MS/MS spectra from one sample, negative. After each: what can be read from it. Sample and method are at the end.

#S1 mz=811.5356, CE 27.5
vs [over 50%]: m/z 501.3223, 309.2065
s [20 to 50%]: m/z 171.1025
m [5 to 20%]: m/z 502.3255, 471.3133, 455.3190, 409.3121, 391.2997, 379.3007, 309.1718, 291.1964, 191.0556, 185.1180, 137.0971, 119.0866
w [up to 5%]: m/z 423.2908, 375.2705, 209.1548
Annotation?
Tentative composition C48H75O10-.
Assigned peaks: 119.0866 = C9H11-; 137.0971 = C9H13O-; 171.1025 = C9H15O3-; 185.1180 = C10H17O3-; 191.0556 = C7H11O6-; 291.1964 = C18H27O3-; 309.2065 = C18H29O4-; 379.3007 = C27H39O-; 391.2997 = C28H39O-; 409.3121 = C28H41O2-; 501.3223 = C30H45O6-

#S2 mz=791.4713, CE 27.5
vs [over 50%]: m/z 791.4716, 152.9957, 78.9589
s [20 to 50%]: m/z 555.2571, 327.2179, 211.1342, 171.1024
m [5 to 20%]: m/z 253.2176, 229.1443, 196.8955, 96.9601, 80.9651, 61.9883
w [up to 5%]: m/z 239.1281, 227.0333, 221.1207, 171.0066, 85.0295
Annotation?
Small ions: 171.1024 C9H15O3-, 85.0295 C4H5O2-.

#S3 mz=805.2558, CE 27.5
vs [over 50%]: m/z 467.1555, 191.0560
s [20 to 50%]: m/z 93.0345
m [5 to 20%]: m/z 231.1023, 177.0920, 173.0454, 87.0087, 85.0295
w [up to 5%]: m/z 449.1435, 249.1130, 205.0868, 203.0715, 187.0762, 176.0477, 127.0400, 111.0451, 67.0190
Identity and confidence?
Small ions: 173.0454 C7H9O5-, 93.0345 C6H5O-, 87.0087 C3H3O3-, 85.0295 C4H5O2-.

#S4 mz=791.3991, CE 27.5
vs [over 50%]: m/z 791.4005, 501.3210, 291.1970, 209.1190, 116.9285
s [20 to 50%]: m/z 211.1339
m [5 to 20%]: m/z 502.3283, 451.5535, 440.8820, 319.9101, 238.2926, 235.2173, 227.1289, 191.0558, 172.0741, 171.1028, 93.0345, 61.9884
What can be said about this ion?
Small ions: 171.1028 C9H15O3-, 93.0345 C6H5O-.

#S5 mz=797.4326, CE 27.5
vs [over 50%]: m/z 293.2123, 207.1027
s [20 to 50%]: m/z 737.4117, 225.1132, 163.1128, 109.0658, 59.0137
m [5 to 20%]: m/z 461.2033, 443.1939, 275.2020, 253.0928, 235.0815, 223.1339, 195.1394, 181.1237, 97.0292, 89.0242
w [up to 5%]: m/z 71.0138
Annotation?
Mass differences fit C2H4O2 to 737.4117. Small ions: 163.1128 C11H15O-, 109.0658 C7H9O-, 97.0292 C5H5O2-, 89.0242 C3H5O3-, 59.0137 C2H3O2-.

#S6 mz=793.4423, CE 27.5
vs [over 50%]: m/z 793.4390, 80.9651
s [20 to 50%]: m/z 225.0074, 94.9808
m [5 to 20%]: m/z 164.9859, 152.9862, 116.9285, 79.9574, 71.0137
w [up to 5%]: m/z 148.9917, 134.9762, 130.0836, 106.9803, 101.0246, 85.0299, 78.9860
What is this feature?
A weak lead: SQDG 30:2;O2, C39H70O14S, [M-H]-.
Assigned peaks: 71.0137 = C3H3O2-; 78.9860 = CH3O2S-; 80.9651 = HO3S-; 94.9808 = CH3O3S-; 101.0246 = C4H5O3-; 148.9917 = C4H5O4S-; 152.9862 = C3H5O5S-; 164.9859 = C4H5O5S-; 225.0074 = C6H9O7S-; 793.4390 = C39H69O14S- (precursor)

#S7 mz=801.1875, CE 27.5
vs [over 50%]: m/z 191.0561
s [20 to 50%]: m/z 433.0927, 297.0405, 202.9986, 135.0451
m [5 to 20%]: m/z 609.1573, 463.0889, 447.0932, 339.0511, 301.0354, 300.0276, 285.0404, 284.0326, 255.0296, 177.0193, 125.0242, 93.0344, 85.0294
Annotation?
C37H37O20-; most likely C37H38O20 as [M-H]-. No structure assigned.
Assigned peaks: 85.0294 = C4H5O2-; 93.0344 = C6H5O-; 125.0242 = C6H5O3-; 135.0451 = C8H7O2-; 177.0193 = C9H5O4-; 191.0561 = C7H11O6-; 285.0404 = C15H9O6-; 297.0405 = C16H9O6-; 300.0276 = C15H8O7-•; 301.0354 = C15H9O7-; 339.0511 = C18H11O7-; 433.0927 = C24H17O8-; 447.0932 = C21H19O11-; 463.0889 = C21H19O12-

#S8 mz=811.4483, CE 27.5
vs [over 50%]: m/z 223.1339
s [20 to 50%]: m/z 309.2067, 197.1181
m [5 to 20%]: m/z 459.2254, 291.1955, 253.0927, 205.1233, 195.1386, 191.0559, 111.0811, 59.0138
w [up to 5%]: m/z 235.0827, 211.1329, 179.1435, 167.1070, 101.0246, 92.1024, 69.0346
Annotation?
Small ions: 111.0811 C7H11O-, 59.0138 C2H3O2-.

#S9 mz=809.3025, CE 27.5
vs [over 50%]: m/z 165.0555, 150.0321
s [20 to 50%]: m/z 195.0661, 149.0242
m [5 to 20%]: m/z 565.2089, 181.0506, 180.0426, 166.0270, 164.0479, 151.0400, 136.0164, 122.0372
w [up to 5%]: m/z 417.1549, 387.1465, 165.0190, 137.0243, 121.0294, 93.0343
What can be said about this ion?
Tentatively COc1cc(C(O)C(CO)Oc2c(OC)cc(C3OCC4C(c5cc(OC)c(OC(CO)C(O)c6ccc(O)c(OC)c6)c(OC)c5)OCC34)cc2OC)ccc1O or a related isomer (C42H50O16, [M-H]-).
Chance of each structure for C42H50O16 [M-H]-: COc1cc(C(O)C(CO)Oc2c(OC)cc(C3OCC4C(c5cc(OC)c(OC(CO)C(O)c6ccc(O)c(OC)c6)c(OC)c5)OCC34)cc2OC)ccc1O: 0.17; COc1cc(C(O)C(CO)Oc2ccc(C(O)C(CO)Oc3c(OC)cc(C4OCC5C(c6cc(OC)c(O)c(OC)c6)OCC45)cc3OC)cc2OC)ccc1O: 0.08; COc1cc(C(O)C(CO)Oc2c(OC)cc(C3OCC4C(c5cc(OC)c(OC(CO)C(O)c6cccc(O)c6OC)c(OC)c5)OCC34)cc2OC)ccc1O: 0.03; other: 0.72
Assigned peaks: 121.0294 = C7H5O2-; 122.0372 = C7H6O2-•; 149.0242 = C8H5O3-; 150.0321 = C8H6O3-•; 151.0400 = C8H7O3-; 165.0555 = C9H9O3-; 181.0506 = C9H9O4-; 195.0661 = C10H11O4-; 417.1549 = C22H25O8-; 565.2089 = C31H33O10-

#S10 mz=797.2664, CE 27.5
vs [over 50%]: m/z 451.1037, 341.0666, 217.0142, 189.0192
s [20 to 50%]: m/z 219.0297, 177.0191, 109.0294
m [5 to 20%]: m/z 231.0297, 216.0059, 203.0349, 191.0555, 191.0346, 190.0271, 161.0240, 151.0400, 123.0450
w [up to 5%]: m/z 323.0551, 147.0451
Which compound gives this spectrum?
Small ions: 123.0450 C7H7O2-, 109.0294 C6H5O2-.

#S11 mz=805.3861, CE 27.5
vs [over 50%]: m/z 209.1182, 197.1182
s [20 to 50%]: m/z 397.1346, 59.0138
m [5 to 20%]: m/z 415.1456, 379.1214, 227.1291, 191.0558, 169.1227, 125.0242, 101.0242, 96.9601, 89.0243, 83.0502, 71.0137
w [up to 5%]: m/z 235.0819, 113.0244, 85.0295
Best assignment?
Small ions: 125.0242 C6H5O3-, 101.0242 C4H5O3-, 89.0243 C3H5O3-, 83.0502 C5H7O-, 71.0137 C3H3O2-, 59.0138 C2H3O2-.

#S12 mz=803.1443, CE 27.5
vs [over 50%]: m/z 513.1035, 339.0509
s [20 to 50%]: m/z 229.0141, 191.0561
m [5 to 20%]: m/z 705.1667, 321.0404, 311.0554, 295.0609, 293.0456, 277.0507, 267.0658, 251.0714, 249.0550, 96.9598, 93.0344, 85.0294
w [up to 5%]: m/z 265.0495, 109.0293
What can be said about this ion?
Mass differences fit H3PO4 to 705.1667. Small ions: 93.0344 C6H5O-, 85.0294 C4H5O2-.

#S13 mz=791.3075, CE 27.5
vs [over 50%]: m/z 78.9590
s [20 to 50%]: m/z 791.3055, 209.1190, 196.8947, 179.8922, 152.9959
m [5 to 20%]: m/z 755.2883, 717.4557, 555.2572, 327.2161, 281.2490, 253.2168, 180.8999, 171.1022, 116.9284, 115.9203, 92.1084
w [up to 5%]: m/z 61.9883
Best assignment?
Mass differences fit 2 H2O to 755.2883. Small ions: 171.1022 C9H15O3-.

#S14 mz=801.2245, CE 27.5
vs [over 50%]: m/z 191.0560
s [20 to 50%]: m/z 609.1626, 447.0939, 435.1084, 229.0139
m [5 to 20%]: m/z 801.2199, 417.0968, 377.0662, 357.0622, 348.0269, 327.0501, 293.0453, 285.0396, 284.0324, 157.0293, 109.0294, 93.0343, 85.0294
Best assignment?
Small ions: 109.0294 C6H5O2-, 93.0343 C6H5O-, 85.0294 C4H5O2-.

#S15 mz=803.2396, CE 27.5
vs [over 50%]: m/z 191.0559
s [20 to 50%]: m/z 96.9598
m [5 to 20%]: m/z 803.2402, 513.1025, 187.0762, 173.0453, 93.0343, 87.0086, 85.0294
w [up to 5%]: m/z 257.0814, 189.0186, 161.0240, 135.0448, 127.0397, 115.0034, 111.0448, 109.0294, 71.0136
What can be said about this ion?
Tentative composition C38H43O19-.
Assigned peaks: 85.0294 = C4H5O2-; 87.0086 = C3H3O3-; 93.0343 = C6H5O-; 109.0294 = C6H5O2-; 173.0453 = C7H9O5-; 187.0762 = C12H11O2-; 191.0559 = C7H11O6-; 257.0814 = C15H13O4-; 513.1025 = C25H21O12-; 803.2402 = C38H43O19- (precursor)

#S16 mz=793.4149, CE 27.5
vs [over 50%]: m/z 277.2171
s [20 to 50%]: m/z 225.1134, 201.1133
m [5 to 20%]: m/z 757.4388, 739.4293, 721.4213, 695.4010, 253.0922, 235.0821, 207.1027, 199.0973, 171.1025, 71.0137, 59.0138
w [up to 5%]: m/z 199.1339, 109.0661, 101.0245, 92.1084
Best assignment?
Mass differences fit HCl to 757.4388. Small ions: 171.1025 C9H15O3-, 71.0137 C3H3O2-, 59.0138 C2H3O2-.

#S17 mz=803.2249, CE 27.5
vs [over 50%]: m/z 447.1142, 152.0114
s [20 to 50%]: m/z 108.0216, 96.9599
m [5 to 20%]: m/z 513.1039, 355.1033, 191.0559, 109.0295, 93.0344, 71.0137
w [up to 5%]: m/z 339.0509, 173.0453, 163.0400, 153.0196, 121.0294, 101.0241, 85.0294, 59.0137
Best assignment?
Tentative composition C34H43O22-.
Assigned peaks: 71.0137 = C3H3O2-; 85.0294 = C4H5O2-; 93.0344 = C6H5O-; 108.0216 = C6H4O2-•; 109.0295 = C6H5O2-; 121.0294 = C7H5O2-; 152.0114 = C7H4O4-•; 163.0400 = C9H7O3-; 173.0453 = C7H9O5-; 191.0559 = C7H11O6-; 355.1033 = C16H19O9-; 447.1142 = C18H23O13-

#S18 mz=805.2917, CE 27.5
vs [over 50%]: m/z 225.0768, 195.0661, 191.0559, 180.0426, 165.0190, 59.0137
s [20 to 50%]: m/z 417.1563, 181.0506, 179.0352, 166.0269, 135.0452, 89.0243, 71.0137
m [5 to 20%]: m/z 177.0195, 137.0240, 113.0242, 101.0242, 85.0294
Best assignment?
Small ions: 113.0242 C5H5O3-, 101.0242 C4H5O3-, 89.0243 C3H5O3-, 85.0294 C4H5O2-, 71.0137 C3H3O2-, 59.0137 C2H3O2-.

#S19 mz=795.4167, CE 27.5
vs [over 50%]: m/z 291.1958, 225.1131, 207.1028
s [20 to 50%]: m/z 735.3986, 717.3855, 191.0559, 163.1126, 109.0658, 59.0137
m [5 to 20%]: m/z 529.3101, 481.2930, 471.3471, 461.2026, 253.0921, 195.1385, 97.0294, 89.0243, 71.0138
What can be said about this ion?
Tentative composition C41H63O15-.
Assigned peaks: 59.0137 = C2H3O2-; 71.0138 = C3H3O2-; 89.0243 = C3H5O3-; 97.0294 = C5H5O2-; 109.0658 = C7H9O-; 163.1126 = C11H15O-; 191.0559 = C7H11O6-; 195.1385 = C12H19O2-; 207.1028 = C12H15O3-; 225.1131 = C12H17O4-; 253.0921 = C9H17O8-; 291.1958 = C18H27O3-; 461.2026 = C21H33O11-; 471.3471 = C30H47O4-; 717.3855 = C39H57O12- (C2H6O3 lost)

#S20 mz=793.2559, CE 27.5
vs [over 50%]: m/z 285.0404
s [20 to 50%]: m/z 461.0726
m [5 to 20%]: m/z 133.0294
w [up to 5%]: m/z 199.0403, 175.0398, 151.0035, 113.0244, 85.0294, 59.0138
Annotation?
Tentative composition C37H45O19-.
Assigned peaks: 133.0294 = C8H5O2-; 285.0404 = C15H9O6-; 461.0726 = C21H17O12-

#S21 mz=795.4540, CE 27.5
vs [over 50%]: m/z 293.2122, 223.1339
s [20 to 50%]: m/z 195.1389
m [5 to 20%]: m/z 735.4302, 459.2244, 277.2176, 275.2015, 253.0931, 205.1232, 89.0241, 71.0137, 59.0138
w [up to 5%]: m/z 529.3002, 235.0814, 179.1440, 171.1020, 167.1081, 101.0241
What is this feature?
Tentative composition C42H67O14-.
Assigned peaks: 59.0138 = C2H3O2-; 71.0137 = C3H3O2-; 89.0241 = C3H5O3-; 101.0241 = C4H5O3-; 167.1081 = C10H15O2-; 179.1440 = C12H19O-; 195.1389 = C12H19O2-; 205.1232 = C13H17O2-; 223.1339 = C13H19O3-; 253.0931 = C9H17O8-; 275.2015 = C18H27O2-; 277.2176 = C18H29O2-; 293.2122 = C18H29O3-; 459.2244 = C22H35O10-; 735.4302 = C40H63O12- (C2H4O2 lost)

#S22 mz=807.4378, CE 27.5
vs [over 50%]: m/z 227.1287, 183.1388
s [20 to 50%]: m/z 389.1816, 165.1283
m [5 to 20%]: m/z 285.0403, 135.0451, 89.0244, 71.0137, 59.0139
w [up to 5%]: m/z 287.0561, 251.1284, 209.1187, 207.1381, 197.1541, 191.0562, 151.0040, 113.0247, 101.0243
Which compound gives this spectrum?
Small ions: 165.1283 C11H17O-, 89.0244 C3H5O3-, 71.0137 C3H3O2-, 59.0139 C2H3O2-.

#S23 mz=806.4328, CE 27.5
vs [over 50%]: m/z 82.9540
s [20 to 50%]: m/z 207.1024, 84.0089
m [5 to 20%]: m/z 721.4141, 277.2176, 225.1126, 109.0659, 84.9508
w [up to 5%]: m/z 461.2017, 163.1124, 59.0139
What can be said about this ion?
Small ions: 109.0659 C7H9O-, 84.0089 C3H2NO2-.

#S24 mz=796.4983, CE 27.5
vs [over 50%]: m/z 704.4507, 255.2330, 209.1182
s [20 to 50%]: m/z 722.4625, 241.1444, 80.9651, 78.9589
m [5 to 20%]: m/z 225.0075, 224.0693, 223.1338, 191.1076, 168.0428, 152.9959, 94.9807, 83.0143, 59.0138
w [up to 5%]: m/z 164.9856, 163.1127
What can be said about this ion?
Small ions: 83.0143 C4H3O2-, 59.0138 C2H3O2-.

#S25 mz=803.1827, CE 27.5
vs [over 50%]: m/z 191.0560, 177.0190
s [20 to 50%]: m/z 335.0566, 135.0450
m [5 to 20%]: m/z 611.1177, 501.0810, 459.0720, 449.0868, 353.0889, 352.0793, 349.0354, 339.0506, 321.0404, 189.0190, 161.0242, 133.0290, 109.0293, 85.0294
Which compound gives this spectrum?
C40H35O18-; most likely C40H36O18 as [M-H]-. No structure assigned.
Assigned peaks: 85.0294 = C4H5O2-; 109.0293 = C6H5O2-; 133.0290 = C8H5O2-; 135.0450 = C8H7O2-; 161.0242 = C9H5O3-; 177.0190 = C9H5O4-; 191.0560 = C7H11O6-; 335.0566 = C19H11O6-; 339.0506 = C18H11O7-; 449.0868 = C24H17O9-; 459.0720 = C25H15O9-; 501.0810 = C27H17O10-; 611.1177 = C33H23O12- (C7H12O6 lost)

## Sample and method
Source given for the study: Nerium oleander
Acquired on: Q Exactive
Project: Reference metabolome of Nerium oleander, several tissues, redundant spectra removed
